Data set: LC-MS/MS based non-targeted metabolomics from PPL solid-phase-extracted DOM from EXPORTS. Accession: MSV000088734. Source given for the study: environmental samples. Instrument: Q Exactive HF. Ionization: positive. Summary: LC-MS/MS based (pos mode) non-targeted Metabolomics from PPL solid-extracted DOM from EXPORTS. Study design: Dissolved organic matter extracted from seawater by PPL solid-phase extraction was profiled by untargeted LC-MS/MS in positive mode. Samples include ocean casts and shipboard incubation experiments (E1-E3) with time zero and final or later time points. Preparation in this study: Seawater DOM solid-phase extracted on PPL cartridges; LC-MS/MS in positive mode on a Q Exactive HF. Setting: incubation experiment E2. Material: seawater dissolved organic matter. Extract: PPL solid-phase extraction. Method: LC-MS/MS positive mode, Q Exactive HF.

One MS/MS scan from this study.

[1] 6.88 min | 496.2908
strong (>30%): 74.097 [C4H12N+]
medium (5-30%): 57.071 [C4H9+] 132.102 [C6H14NO2+] 217.820
weak (<5%): 50.980 64.024 157.122 300.081 303.319
Call: Tentative composition C26H42NO8+. Another ion of the same compound would help confirm this.
